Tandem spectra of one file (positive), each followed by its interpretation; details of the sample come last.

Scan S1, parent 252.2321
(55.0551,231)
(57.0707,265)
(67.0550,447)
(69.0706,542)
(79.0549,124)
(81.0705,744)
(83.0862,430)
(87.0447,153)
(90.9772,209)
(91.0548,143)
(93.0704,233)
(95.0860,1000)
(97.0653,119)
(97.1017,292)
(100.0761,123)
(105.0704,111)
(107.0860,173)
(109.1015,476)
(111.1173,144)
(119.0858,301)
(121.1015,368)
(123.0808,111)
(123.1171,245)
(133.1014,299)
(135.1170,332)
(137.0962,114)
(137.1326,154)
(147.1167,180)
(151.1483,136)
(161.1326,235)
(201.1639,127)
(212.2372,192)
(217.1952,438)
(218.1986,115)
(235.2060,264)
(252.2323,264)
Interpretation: Tentatively the lipid FA 16:2 amide (C16H29NO, [M+H]+). (p = 0.54). Eluted at 4.5 min.
Peak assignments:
  55.0551 C4H7+
  57.0707 C4H9+
  67.0550 C5H7+
  69.0706 C5H9+
  79.0549 C6H7+
  81.0705 C6H9+
  83.0862 C6H11+
  91.0548 C7H7+
  93.0704 C7H9+
  95.0860 C7H11+
  97.0653 C6H9O+
  97.1017 C7H13+
  100.0761 C5H10NO+
  105.0704 C8H9+
  107.0860 C8H11+
  109.1015 C8H13+
  111.1173 C8H15+
  119.0858 C9H11+
  121.1015 C9H13+
  123.0808 C8H11O+
  123.1171 C9H15+
  133.1014 C10H13+
  135.1170 C10H15+
  137.0962 C9H13O+
  137.1326 C10H17+
  151.1483 C11H19+
  217.1952 C16H25+ loss of H2O + NH3
  235.2060 C16H27O+ loss of NH3
  252.2323 C16H30NO+ (precursor)

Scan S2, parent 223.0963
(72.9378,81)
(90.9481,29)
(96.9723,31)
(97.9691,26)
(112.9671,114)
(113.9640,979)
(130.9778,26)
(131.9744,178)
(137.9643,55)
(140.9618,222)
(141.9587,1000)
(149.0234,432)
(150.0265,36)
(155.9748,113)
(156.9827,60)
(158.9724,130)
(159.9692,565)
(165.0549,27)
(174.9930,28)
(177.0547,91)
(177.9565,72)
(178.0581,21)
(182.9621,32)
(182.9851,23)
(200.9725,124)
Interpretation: Likely Diethyl phthalate, CCOC(=O)c1ccccc1C(=O)OCC (C12H14O4, [M+H]+). Some main peaks are unassigned, so the spectrum may be mixed. Eluted at 4.4 min.

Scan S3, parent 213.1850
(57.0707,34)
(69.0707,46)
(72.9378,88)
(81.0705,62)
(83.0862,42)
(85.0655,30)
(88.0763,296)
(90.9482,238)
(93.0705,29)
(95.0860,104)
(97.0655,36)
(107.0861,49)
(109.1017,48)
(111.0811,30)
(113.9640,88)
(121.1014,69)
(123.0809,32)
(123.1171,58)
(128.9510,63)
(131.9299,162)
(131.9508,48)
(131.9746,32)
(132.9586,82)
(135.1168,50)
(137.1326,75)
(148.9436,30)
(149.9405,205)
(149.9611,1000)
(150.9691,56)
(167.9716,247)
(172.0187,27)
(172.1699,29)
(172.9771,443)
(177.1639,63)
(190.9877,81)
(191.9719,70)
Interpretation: Ion C13H25O2+, likely [M+H]+ of C13H24O2; structure open. Some main peaks are unassigned, so the spectrum may be mixed. Eluted at 4.5 min.

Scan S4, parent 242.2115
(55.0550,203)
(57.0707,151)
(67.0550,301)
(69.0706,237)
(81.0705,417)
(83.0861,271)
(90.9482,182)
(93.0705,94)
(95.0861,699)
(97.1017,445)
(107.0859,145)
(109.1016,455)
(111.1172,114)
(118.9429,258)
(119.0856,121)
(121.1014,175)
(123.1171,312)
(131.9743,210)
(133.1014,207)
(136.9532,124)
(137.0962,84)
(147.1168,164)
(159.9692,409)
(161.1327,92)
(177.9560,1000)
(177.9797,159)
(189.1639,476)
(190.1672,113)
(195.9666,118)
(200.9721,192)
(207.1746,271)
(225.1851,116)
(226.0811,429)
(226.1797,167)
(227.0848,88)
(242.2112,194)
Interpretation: Ion C14H28NO2+, likely [M+NH4]+ of C14H24O2; structure open. A better scan would help confirm this. (p = 0.76). Eluted at 4.4 min.
Peak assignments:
  55.0550 C4H7+
  57.0707 C4H9+
  67.0550 C5H7+
  69.0706 C5H9+
  81.0705 C6H9+
  83.0861 C6H11+
  93.0705 C7H9+
  95.0861 C7H11+
  97.1017 C7H13+
  107.0859 C8H11+
  109.1016 C8H13+
  111.1172 C8H15+
  119.0856 C9H11+
  121.1014 C9H13+
  123.1171 C9H15+
  133.1014 C10H13+
  147.1168 C11H15+ loss of C3H13NO2
  161.1327 C12H17+ loss of C2H11NO2
  189.1639 C14H21+ loss of 2 H2O + NH3
  207.1746 C14H23O+ loss of H2O + NH3
  225.1851 C14H25O2+ loss of NH3
  242.2112 C14H28NO2+ (precursor)

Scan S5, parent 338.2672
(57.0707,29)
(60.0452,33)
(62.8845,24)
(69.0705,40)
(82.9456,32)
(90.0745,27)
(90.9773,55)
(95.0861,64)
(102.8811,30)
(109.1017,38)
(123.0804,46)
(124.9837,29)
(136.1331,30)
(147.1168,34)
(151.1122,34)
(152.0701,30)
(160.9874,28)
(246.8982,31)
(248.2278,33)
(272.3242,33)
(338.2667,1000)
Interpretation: Ion formula C18H37NNaO3+; adduct and structure open. Another ion of the same compound would help confirm this. Eluted at 4.4 min.

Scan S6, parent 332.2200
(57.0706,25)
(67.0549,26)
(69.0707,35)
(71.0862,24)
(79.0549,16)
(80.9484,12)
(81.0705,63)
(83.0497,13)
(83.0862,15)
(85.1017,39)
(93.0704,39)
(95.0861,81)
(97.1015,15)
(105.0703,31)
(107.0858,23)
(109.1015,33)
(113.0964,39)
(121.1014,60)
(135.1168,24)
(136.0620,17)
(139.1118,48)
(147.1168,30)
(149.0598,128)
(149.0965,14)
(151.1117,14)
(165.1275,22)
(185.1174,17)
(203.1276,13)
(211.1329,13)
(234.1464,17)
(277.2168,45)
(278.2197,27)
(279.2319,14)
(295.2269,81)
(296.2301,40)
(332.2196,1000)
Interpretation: Best ion formula, uncertain: C18H31NNaO3+. A better scan would help confirm this. (p = 0.73). Eluted at 4.4 min.
Peak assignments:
  57.0706 C4H9+
  67.0549 C5H7+
  69.0707 C5H9+
  71.0862 C5H11+
  79.0549 C6H7+
  81.0705 C6H9+
  83.0497 C5H7O+
  83.0862 C6H11+
  85.1017 C6H13+
  93.0704 C7H9+
  95.0861 C7H11+
  97.1015 C7H13+
  105.0703 C8H9+
  107.0858 C8H11+
  109.1015 C8H13+
  113.0964 C7H13O+
  121.1014 C9H13+
  135.1168 C10H15+
  139.1118 C9H15O+
  147.1168 C11H15+
  149.0598 C9H9O2+
  149.0965 C10H13O+
  151.1117 C10H15O+
  165.1275 C11H17O+
  185.1174 C10H17O3+
  211.1329 C12H19O3+
  234.1464 C12H21NNaO2+ loss of C6H10O
  277.2168 C18H29O2+ loss of H2NNaO
  279.2319 C18H31O2+ loss of NNaO
  295.2269 C18H31O3+ loss of NNa
  332.2196 C18H31NNaO3+ (precursor)

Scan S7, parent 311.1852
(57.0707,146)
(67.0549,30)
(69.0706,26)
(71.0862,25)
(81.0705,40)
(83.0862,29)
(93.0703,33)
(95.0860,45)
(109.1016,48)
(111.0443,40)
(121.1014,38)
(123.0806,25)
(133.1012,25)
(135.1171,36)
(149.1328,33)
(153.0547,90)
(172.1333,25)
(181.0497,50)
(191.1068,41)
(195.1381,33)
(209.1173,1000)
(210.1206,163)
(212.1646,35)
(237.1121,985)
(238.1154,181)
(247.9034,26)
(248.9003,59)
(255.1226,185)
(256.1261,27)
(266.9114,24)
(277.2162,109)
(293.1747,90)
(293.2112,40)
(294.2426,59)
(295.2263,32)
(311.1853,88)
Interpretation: Ion C17H27O5+, likely [M+H]+ of C17H26O5; structure open. (p = 0.86). Eluted at 4.5 min.
Peak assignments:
  57.0707 C4H9+
  81.0705 C6H9+
  95.0860 C7H11+
  109.1016 C8H13+
  111.0443 C6H7O2+
  153.0547 C8H9O3+
  181.0497 C9H9O4+
  191.1068 C12H15O2+
  209.1173 C12H17O3+
  237.1121 C13H17O4+ loss of C4H10O
  255.1226 C13H19O5+ loss of C4H8
  293.1747 C17H25O4+ loss of H2O
  311.1853 C17H27O5+ (precursor)

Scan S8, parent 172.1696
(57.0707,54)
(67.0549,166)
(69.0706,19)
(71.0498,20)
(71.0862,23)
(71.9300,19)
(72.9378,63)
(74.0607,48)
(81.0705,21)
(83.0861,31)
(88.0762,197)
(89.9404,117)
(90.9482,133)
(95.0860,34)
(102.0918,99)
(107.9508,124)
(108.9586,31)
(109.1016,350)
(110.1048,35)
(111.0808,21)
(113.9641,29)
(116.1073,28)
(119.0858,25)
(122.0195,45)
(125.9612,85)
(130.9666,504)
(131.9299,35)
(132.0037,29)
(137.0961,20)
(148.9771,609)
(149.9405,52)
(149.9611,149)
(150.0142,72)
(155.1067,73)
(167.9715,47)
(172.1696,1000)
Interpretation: Ion C10H22NO+, likely [M+H]+ of C10H21NO; structure open. Eluted at 4.4 min.

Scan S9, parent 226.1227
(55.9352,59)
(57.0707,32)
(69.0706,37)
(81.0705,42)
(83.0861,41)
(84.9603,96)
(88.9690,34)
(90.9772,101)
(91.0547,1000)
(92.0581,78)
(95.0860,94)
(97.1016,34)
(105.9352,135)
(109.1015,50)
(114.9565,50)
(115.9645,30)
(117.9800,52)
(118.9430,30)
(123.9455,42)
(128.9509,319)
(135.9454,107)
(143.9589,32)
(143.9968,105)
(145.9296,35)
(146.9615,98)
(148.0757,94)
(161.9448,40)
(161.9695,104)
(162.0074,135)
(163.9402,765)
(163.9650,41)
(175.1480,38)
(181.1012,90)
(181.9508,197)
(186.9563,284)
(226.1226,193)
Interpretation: Best ion formula, uncertain: C15H16NO+. Some main peaks are unassigned, so the spectrum may be mixed. Eluted at 4.4 min.

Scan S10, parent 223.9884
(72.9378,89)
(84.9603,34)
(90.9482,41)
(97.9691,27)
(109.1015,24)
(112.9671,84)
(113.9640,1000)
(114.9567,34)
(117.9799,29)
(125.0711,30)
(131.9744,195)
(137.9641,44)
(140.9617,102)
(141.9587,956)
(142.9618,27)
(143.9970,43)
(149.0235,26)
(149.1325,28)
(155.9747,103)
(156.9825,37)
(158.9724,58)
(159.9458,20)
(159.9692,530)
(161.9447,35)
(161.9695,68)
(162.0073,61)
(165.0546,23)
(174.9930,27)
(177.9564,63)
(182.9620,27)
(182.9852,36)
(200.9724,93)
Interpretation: Likely inorganic or metal-containing ion. (p = 0.80). Eluted at 4.5 min.

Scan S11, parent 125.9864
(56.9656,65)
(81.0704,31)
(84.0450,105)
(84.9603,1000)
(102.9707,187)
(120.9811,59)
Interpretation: Likely calcium adduct ion: CaC3H4NO2+. (p = 0.65). Eluted at 4.5 min.

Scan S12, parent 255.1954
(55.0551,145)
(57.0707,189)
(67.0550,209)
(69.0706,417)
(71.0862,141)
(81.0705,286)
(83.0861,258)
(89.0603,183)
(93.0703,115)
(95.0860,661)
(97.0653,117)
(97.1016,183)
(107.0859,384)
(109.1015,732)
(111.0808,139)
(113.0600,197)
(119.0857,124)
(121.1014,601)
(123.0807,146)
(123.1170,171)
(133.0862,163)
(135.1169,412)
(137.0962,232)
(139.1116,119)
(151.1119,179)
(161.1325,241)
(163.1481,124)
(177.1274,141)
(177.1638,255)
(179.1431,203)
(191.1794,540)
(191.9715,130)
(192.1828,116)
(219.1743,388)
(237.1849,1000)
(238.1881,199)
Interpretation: Ion C15H27O3+, likely [M+H]+ of C15H26O3; structure open. (p = 0.86). Eluted at 4.5 min.
Peak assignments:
  55.0551 C4H7+
  57.0707 C4H9+
  67.0550 C5H7+
  69.0706 C5H9+
  71.0862 C5H11+
  81.0705 C6H9+
  83.0861 C6H11+
  93.0703 C7H9+
  95.0860 C7H11+
  97.0653 C6H9O+
  97.1016 C7H13+
  107.0859 C8H11+
  109.1015 C8H13+
  111.0808 C7H11O+
  113.0600 C6H9O2+
  119.0857 C9H11+
  121.1014 C9H13+
  123.0807 C8H11O+
  123.1170 C9H15+
  135.1169 C10H15+
  137.0962 C9H13O+
  139.1116 C9H15O+
  151.1119 C10H15O+
  161.1325 C12H17+ loss of C3H10O3
  163.1481 C12H19+ loss of C3H8O3
  177.1274 C12H17O+ loss of C3H10O2
  177.1638 C13H21+ loss of C2H6O3
  179.1431 C12H19O+ loss of C3H8O2
  191.1794 C14H23+ loss of CH2O2 + H2O
  219.1743 C15H23O+ loss of 2 H2O
  237.1849 C15H25O2+ loss of H2O

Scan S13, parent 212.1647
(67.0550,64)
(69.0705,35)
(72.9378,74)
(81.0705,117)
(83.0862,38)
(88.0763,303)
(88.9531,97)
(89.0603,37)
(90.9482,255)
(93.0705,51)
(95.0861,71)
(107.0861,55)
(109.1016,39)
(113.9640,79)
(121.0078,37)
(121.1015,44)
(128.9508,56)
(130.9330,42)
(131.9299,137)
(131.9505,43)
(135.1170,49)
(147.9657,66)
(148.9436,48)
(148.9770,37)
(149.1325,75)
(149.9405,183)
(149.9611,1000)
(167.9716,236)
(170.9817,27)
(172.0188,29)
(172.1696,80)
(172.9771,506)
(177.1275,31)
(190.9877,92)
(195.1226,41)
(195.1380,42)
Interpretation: Ion formula C12H22NO2+; adduct and structure open. Some main peaks are unassigned, so the spectrum may be mixed. Eluted at 4.4 min.

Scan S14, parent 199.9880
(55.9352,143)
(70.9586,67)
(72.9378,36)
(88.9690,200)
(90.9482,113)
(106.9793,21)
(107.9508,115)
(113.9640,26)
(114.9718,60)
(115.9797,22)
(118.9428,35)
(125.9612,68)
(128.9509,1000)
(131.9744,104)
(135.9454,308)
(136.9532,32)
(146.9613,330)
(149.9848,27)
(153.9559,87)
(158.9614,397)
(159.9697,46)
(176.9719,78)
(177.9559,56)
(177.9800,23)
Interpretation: Likely inorganic or metal-containing ion. (p = 0.80). Eluted at 4.5 min.

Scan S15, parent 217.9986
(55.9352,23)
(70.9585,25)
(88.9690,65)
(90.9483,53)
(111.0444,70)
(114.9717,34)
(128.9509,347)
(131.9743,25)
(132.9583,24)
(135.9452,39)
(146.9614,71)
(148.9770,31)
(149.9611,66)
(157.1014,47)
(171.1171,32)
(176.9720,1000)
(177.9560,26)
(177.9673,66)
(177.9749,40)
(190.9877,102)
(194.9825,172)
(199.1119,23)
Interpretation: Likely inorganic or metal-containing ion. (p = 0.80). Eluted at 4.4 min.

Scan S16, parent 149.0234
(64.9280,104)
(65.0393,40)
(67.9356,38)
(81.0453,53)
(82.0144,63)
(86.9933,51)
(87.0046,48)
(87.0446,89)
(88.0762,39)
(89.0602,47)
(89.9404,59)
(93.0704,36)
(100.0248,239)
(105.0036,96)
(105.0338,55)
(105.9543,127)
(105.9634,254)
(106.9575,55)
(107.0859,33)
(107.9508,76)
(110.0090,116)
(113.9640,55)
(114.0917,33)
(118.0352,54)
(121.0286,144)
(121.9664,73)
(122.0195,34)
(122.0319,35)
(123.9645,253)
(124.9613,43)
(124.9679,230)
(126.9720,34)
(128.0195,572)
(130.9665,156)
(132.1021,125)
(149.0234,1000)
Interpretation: Best ion formula, uncertain: C8H5O3+. May be an in-source fragment. Some main peaks are unassigned, so the spectrum may be mixed. Eluted at 4.4 min.

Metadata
Instrument: Q Exactive
Study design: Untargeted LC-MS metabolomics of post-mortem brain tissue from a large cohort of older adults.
Run type: blank
Title: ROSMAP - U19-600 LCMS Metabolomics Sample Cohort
Tags: brain
Accession: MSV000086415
